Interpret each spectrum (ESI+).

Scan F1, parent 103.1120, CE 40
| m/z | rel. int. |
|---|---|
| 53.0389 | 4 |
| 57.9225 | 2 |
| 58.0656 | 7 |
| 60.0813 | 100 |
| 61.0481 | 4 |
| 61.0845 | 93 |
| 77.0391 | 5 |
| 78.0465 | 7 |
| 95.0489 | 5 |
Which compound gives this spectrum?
Fragments with one fitting formula: 60.0813 C3H10N+, 58.0656 C3H8N+. No formula scored well. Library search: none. The spectrum may be mixed. RT 6.3 min.

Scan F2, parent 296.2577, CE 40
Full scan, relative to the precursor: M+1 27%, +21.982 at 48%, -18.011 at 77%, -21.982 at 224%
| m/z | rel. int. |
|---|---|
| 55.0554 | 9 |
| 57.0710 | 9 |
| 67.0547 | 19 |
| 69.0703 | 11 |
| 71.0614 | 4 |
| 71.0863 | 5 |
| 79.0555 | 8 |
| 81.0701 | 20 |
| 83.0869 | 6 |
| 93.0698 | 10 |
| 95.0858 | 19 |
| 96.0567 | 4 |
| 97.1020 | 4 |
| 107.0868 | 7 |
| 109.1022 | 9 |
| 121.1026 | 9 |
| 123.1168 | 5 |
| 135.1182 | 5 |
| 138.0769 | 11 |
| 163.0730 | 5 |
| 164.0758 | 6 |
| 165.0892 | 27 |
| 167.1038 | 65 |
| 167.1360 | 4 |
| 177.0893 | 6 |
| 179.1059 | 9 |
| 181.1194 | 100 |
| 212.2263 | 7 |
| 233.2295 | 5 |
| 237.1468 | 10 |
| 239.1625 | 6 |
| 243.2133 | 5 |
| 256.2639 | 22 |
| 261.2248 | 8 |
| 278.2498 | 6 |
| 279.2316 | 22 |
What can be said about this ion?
The ion is C18H34NO2+. This scan alone may not settle the call. Much of the strong signal is not assigned to this ion. RT 6.3 min.

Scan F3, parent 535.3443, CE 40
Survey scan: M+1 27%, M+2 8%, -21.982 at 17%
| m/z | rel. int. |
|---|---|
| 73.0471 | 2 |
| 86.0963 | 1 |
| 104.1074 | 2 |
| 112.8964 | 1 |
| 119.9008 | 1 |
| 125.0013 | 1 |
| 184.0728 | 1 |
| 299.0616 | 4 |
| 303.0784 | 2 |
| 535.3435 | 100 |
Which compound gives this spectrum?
Likely siloxane background ion. Confidence 0.95. RT 6.3 min.

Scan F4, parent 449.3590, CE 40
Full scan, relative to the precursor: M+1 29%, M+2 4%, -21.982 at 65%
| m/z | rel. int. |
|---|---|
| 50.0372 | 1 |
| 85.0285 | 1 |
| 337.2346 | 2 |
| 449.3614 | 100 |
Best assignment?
Ion C26H50NaO4+, likely [M+Na]+ of C26H50O4; structure open. Likely class: Fatty Acyls. This scan alone may not settle the call. Confidence 0.72. RT 6.3 min.
Annotated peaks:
449.3614 C26H50NaO4+ (precursor)
337.2346 C18H34NaO4+
85.0285 C4H5O2+
Candidates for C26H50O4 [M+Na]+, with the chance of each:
bis (2ethylhexyl) sebacate, CCCCC(CC)COC(=O)CCCCCCCCC(=O)OCC(CC)CCCC: 0.12
Dioctyl sebacate, CCCCCCCCOC(=O)CCCCCCCCC(=O)OCCCCCCCC: 0.08
bis(6-methylheptyl) decanedioate, CC(C)CCCCCOC(=O)CCCCCCCCC(=O)OCCCCCC(C)C: 0.05
other: 0.75

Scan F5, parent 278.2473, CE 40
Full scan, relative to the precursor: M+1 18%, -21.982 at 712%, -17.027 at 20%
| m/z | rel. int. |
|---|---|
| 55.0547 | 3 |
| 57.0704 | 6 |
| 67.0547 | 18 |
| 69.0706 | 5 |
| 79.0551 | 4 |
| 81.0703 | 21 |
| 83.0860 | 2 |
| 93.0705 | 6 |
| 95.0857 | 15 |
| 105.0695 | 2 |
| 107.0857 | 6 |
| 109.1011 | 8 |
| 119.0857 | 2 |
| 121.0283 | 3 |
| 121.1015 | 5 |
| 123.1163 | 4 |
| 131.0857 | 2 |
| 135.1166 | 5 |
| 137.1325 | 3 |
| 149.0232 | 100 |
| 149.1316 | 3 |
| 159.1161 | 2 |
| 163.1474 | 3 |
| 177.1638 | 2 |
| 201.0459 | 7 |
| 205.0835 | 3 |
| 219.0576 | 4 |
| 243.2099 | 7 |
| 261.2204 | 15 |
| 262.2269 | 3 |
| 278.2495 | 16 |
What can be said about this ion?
Tentative composition C18H32NO+. May be an in-source fragment. Much of the strong signal is not assigned to this ion. RT 6.3 min.

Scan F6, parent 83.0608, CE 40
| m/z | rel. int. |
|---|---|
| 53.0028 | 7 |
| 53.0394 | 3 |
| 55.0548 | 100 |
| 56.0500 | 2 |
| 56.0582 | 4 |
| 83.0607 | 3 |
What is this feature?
The ion is C4H7N2+. The spectrum may be mixed. RT 6.3 min.

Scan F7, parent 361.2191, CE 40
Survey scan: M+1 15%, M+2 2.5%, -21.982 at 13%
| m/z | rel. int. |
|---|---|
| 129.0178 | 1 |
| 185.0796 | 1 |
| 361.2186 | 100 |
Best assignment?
Ion C16H34NaO7+, likely [M+Na]+ of C16H34O7; structure open. Likely class: Organooxygen compounds. Another ion of the same compound would help confirm this. Confidence 0.81. RT 6.3 min.
Annotated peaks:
361.2186 C16H34NaO7+ (precursor)
185.0796 C7H14NaO4+
129.0178 C5H5O4+

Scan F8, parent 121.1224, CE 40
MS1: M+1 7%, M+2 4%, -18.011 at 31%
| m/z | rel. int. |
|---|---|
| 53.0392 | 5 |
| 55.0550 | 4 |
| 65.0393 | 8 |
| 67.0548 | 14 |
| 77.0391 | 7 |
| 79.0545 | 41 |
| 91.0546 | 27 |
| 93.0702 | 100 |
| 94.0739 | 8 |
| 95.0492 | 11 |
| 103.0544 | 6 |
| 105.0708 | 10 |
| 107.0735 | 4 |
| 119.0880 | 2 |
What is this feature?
No formula scored well. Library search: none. RT 6.4 min.

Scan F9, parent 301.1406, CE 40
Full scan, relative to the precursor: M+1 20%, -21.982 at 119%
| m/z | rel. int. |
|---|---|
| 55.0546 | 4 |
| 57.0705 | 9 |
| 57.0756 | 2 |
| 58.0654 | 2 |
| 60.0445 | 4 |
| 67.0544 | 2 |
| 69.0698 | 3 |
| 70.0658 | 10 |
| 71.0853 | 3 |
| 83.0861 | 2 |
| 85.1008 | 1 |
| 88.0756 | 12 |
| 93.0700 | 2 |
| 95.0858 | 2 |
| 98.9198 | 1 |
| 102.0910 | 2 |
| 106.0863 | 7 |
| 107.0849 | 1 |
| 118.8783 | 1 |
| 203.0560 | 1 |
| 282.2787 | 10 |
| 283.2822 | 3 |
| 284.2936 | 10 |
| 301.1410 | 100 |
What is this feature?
Fragments with one fitting formula: 106.0863 C4H12NO2+, 95.0858 C7H11+, 93.0700 C7H9+, 88.0756 C4H10NO+, 85.1008 C6H13+, 83.0861 C6H11+, 71.0853 C5H11+, 70.0658 C4H8N+, 69.0698 C5H9+, 67.0544 C5H7+, 60.0445 C2H6NO+, 58.0654 C3H8N+, 55.0546 C4H7+. Commonly read as 70.0658 (proline immonium), though other structures fit. No formula scored well. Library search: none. RT 6.4 min.

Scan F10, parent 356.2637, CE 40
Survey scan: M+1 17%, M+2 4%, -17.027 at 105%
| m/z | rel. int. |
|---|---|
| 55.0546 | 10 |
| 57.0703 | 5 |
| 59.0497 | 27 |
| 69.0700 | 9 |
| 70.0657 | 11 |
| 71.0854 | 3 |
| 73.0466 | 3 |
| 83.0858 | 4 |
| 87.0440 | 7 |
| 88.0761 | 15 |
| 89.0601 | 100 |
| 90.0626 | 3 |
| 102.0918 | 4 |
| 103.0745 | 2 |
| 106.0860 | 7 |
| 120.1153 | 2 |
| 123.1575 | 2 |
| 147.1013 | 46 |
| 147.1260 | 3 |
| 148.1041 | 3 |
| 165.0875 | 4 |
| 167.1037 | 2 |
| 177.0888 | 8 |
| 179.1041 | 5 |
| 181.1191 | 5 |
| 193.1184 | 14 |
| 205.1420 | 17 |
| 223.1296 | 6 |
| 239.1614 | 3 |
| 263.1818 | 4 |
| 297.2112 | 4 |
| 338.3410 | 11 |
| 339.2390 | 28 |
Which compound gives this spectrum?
Ion C16H38NO7+, likely [M+NH4]+ of C16H34O7; structure open. Likely class: Organooxygen compounds. Confidence 0.87. RT 6.4 min.
Annotated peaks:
339.2390 C16H35O7+
147.1013 C7H15O3+
89.0601 C4H9O2+
87.0440 C4H7O2+
83.0858 C6H11+
69.0700 C5H9+
59.0497 C3H7O+
57.0703 C4H9+
55.0546 C4H7+

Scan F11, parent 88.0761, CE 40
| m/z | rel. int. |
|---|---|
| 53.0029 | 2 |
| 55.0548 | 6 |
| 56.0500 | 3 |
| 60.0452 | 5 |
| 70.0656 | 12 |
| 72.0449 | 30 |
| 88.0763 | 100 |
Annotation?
Ion C4H10NO+, likely [M+H]+ of C4H9NO; structure open. Confidence 0.74. The spectrum may be mixed. RT 6.4 min.
Annotated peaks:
88.0763 C4H10NO+ (precursor)
72.0449 C3H6NO+
70.0656 C4H8N+
60.0452 C2H6NO+
56.0500 C3H6N+
Candidates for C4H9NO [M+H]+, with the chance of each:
Dimethylacetamide, CC(=O)N(C)C: 0.34
Butyramide, CCCC(N)=O: 0.14
Isobutyramide, CC(C)C(N)=O: 0.11
3-aminobut-3-en-1-ol, C=C(N)CCO: 0.04
3-iminobutan-1-ol, CC(=N)CCO: 0.04
other: 0.33

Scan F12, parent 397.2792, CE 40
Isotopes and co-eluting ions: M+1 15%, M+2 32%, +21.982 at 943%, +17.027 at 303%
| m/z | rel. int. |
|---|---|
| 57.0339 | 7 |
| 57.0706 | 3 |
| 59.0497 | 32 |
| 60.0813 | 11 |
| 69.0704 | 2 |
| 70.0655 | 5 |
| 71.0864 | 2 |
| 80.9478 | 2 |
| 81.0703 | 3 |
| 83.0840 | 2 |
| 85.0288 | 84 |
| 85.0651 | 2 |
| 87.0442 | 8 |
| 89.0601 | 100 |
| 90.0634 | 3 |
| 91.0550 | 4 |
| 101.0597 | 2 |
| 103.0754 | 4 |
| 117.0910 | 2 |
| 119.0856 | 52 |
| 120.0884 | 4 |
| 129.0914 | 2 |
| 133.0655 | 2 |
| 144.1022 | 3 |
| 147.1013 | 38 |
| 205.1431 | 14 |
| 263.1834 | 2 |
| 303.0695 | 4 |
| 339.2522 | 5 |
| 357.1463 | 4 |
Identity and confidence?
Tentative composition C19H41O8+. Confidence 0.76. RT 6.4 min.
Annotated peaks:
205.1431 C10H21O4+
147.1013 C7H15O3+
119.0856 C9H11+
89.0601 C4H9O2+
87.0442 C4H7O2+
85.0288 C4H5O2+
59.0497 C3H7O+
57.0339 C3H5O+
Candidates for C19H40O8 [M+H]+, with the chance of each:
CC(CO)OCC(C)OCC(C)OCC(C)OCC(C)OCCOCCO (in silico): 0.07
COCC(O)COC(C)COC(C)COC(C)COC(C)COC(C)CO: 0.05
other: 0.88

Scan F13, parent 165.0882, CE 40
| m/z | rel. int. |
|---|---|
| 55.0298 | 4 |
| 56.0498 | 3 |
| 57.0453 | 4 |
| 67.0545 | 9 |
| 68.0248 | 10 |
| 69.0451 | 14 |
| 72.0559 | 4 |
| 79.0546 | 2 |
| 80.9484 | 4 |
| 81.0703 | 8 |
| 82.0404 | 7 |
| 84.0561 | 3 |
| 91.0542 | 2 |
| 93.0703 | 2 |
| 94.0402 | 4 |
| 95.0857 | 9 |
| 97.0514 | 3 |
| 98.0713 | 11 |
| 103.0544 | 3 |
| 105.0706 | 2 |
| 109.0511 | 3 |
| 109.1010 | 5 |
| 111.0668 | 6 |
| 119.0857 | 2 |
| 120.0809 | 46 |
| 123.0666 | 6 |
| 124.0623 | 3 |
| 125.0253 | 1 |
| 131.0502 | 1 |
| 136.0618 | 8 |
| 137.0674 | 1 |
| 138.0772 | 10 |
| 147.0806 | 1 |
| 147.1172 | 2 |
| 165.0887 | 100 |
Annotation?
Tentative composition C6H9N6+. This spectrum alone may not be enough to confirm it. Confidence 0.83. RT 6.4 min.
Annotated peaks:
165.0887 C6H9N6+ (precursor)
138.0772 C5H8N5+
136.0618 C5H6N5+
123.0666 C5H7N4+
111.0668 C4H7N4+
109.0511 C4H5N4+
98.0713 C4H8N3+
94.0402 C4H4N3+
84.0561 C3H6N3+
82.0404 C3H4N3+
69.0451 C3H5N2+
57.0453 C2H5N2+
56.0498 C3H6N+
55.0298 C2H3N2+

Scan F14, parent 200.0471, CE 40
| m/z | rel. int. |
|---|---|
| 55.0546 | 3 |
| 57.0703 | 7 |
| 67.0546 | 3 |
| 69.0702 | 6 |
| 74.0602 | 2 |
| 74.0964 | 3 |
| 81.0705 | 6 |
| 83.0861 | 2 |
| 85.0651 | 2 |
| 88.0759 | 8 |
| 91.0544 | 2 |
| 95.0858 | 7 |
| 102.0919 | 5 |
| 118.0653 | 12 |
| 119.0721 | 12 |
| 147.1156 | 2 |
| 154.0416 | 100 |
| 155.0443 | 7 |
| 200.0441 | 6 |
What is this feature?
Likely Fenclonine, NC(Cc1ccc(Cl)cc1)C(=O)O or a close isomer (C9H10ClNO2, [M+H]+). Likely class: Carboxylic acids and derivatives. Confidence 0.73. The spectrum may be mixed. RT 6.4 min.
Annotated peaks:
154.0416 C8H9ClN+
118.0653 C8H8N+
95.0858 C7H11+
81.0705 C6H9+
69.0702 C5H9+
57.0703 C4H9+
Candidates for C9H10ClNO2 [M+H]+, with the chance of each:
Fenclonine, NC(Cc1ccc(Cl)cc1)C(=O)O: 0.44
other: 0.56

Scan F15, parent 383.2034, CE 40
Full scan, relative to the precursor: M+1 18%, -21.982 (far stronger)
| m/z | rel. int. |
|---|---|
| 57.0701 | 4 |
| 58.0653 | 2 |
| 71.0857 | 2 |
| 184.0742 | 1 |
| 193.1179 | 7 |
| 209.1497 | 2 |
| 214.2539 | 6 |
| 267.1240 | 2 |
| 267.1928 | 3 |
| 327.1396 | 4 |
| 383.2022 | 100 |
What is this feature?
Fragments with one fitting formula: 71.0857 C5H11+, 58.0653 C3H8N+, 57.0701 C4H9+. No formula scored well. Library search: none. RT 6.4 min.

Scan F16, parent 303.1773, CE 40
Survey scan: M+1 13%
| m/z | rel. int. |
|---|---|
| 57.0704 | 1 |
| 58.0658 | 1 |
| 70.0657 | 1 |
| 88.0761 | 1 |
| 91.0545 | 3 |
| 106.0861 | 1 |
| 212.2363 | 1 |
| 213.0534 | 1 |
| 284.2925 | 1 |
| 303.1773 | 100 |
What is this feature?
Fragments with one fitting formula: 106.0861 C4H12NO2+, 91.0545 C7H7+, 88.0761 C4H10NO+, 70.0657 C4H8N+, 57.0704 C4H9+. Commonly read as 91.0545 (benzyl or tropylium), 70.0657 (proline immonium), though other structures fit. No formula scored well. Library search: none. RT 6.4 min.

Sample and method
Sample origin: Homo sapiens
Acquired on: Thermo Orbitrap Exploris 120
Method: positive ion mode, C18
Material: whole blood
Sample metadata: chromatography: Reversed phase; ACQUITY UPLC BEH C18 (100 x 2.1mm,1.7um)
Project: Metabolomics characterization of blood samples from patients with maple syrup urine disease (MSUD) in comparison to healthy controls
